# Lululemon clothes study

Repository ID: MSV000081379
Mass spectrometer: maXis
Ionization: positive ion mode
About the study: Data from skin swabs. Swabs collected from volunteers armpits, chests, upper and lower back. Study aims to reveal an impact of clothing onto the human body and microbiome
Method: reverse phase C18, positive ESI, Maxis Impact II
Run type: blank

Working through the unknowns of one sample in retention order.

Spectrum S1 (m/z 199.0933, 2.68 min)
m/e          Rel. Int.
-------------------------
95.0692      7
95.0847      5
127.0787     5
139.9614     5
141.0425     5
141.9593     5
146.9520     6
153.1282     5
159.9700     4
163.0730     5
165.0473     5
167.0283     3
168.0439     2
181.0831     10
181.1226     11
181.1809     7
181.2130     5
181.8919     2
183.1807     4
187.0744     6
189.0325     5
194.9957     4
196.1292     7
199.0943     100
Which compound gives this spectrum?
The ion is C8H16NaO4+. Another ion of the same compound would help confirm this.

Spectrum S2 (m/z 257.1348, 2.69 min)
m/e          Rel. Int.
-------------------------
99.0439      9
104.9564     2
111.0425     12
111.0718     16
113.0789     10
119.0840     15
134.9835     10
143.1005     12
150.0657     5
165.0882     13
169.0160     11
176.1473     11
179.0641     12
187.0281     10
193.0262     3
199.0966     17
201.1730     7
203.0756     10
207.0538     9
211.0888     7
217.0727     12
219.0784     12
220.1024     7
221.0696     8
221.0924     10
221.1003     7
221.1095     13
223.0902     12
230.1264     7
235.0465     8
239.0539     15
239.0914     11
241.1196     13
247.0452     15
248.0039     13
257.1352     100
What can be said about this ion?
The ion is C11H22NaO5+. Another ion of the same compound would help confirm this. Some main peaks are unassigned, so the spectrum may be mixed.

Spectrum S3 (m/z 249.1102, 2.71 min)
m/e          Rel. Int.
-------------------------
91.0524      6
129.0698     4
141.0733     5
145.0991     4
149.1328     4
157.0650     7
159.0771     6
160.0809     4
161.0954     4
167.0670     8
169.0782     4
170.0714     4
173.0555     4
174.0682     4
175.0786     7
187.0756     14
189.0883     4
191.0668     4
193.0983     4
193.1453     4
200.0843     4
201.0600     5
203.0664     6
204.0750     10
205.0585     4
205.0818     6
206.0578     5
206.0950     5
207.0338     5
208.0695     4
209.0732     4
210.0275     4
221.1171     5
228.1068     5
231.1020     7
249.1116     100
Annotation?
The ion is C14H17O4+. A better scan would help confirm this.

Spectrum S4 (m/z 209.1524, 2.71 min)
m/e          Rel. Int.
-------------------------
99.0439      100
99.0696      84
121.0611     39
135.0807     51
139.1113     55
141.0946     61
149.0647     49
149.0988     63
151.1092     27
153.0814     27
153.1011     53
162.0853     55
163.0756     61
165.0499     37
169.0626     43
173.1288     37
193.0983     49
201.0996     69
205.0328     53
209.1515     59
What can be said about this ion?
The ion is C13H21O2+. A better scan would help confirm this. Some main peaks are unassigned, so the spectrum may be mixed.

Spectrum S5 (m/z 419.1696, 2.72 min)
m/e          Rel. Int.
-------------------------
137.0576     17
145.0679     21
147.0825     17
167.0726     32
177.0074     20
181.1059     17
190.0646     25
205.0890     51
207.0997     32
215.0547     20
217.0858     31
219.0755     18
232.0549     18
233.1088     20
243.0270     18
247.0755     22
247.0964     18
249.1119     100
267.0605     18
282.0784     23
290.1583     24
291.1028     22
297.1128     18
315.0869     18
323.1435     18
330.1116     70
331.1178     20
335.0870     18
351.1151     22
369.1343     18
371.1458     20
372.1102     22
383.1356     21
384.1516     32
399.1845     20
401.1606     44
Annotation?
[M+H]+ of C22H26O8; best candidate, uncertain: syringaresinol, COc1cc(C2OCC3C(c4cc(OC)c(O)c(OC)c4)OCC23)cc(OC)c1O. Some main peaks are unassigned, so the spectrum may be mixed.

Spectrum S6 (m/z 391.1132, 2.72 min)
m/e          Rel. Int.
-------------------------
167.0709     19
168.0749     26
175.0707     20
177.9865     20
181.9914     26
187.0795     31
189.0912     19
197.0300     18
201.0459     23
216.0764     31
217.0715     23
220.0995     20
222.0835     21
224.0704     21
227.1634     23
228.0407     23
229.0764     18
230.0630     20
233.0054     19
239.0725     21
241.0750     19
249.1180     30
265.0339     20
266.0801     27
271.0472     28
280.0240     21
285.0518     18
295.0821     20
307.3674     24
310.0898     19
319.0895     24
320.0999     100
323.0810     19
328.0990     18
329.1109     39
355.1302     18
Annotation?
Formula: undetermined. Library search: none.

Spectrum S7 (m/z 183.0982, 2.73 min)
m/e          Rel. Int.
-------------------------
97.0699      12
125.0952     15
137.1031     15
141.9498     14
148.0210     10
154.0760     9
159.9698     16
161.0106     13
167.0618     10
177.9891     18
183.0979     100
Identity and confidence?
Tentative composition C8H16NaO3+. Another ion of the same compound would help confirm this.

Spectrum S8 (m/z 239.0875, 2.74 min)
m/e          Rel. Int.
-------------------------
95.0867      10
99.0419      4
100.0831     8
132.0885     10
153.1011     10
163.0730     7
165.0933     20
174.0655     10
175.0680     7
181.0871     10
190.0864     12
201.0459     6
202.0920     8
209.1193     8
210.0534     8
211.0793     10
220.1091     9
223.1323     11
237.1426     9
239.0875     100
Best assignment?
Tentative composition C10H16NaO5+. Another ion of the same compound would help confirm this.

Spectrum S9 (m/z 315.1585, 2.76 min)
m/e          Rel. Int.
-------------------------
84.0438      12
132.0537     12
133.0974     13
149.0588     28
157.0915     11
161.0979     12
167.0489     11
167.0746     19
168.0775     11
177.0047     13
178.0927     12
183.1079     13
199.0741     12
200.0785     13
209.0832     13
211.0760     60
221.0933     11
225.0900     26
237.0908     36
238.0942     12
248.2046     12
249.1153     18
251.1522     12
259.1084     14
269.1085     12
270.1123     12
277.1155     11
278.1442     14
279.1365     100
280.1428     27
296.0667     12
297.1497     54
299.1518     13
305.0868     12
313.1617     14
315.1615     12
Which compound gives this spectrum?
The ion is C19H23O4+.

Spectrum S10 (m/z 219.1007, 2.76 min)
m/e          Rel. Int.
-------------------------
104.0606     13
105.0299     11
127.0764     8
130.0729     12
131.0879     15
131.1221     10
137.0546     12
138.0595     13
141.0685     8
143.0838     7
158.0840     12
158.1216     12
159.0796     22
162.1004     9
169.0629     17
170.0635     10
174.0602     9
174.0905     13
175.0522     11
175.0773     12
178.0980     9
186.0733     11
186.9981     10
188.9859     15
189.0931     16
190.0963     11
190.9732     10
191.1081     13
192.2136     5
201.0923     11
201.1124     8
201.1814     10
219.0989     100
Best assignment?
Tentative composition C13H15O3+.

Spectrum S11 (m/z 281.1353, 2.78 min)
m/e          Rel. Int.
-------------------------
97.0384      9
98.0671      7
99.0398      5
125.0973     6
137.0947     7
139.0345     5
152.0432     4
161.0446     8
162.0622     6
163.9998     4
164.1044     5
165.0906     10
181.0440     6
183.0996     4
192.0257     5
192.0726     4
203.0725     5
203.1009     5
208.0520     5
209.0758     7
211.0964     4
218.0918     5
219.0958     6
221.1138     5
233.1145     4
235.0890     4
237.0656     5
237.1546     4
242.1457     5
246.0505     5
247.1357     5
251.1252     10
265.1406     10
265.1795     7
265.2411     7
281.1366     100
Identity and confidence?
Tentative composition C15H21O5+. A better scan would help confirm this.

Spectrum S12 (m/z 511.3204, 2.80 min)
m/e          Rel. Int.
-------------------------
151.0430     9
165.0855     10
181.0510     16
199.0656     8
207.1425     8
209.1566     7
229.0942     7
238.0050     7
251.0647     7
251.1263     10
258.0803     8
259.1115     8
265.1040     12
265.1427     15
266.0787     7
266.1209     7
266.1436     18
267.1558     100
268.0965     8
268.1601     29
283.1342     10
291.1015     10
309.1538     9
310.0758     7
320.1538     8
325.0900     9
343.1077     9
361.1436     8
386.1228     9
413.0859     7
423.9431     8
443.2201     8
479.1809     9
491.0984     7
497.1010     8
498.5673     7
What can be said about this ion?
Tentative composition C26H48NaO8+. A better scan would help confirm this.
Peak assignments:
  309.1538 C13H25O8+
  267.1558 C13H24NaO4+
  229.0942 C7H17O8+
  181.0510 C9H9O4+

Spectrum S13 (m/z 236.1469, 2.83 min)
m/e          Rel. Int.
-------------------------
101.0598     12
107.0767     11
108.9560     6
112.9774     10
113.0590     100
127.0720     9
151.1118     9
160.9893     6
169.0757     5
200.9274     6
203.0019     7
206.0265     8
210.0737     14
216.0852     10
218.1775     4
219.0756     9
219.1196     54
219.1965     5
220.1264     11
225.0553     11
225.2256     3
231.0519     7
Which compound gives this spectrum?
The ion is C10H22NO5+. A better scan would help confirm this.
Peak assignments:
  113.0590 C6H9O2+
  101.0598 C5H9O2+

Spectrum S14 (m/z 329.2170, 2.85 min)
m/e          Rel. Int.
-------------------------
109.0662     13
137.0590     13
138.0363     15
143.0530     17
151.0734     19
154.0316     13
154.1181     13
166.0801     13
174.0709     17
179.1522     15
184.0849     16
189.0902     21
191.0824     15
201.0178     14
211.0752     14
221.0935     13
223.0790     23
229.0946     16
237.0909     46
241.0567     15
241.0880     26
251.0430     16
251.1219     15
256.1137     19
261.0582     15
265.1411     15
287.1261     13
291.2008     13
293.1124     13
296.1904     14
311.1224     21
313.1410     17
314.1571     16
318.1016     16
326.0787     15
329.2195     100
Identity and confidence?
Tentative composition C15H29N4O4+. A better scan would help confirm this. Some main peaks are unassigned, so the spectrum may be mixed.

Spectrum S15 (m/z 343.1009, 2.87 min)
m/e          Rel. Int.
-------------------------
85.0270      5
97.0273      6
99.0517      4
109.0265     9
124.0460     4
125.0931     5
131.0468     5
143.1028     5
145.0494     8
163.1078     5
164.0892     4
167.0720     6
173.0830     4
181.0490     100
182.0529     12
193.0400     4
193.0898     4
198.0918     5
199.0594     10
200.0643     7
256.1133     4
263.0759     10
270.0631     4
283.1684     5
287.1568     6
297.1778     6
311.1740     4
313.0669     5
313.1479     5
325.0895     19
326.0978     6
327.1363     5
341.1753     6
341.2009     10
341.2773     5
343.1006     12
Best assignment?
Tentative composition C15H19O9+.
Peak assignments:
  343.1006 C15H19O9+ (precursor)
  325.0895 C15H17O8+ loss of H2O
  263.0759 C10H15O8+ loss of C5H4O
  199.0594 C9H11O5+
  181.0490 C9H9O4+
  173.0830 C8H13O4+
  167.0720 C9H11O3+
  145.0494 C6H9O4+
  97.0273 C5H5O2+
  85.0270 C4H5O2+

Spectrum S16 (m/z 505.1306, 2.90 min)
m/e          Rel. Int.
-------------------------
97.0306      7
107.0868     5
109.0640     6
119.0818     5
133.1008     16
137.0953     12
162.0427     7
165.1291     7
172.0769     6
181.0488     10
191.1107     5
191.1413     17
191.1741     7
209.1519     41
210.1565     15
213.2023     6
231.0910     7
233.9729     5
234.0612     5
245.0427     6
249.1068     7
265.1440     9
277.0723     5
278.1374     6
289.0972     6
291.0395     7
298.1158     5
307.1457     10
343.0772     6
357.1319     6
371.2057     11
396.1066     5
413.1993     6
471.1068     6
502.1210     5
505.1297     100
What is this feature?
The ion is C22H26NaO12+. Another ion of the same compound would help confirm this.
Peak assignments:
  505.1297 C22H26NaO12+ (precursor)
  343.0772 C16H16NaO7+
  277.0723 C14H13O6+
  165.1291 C11H17O+
  133.1008 C10H13+
  107.0868 C8H11+
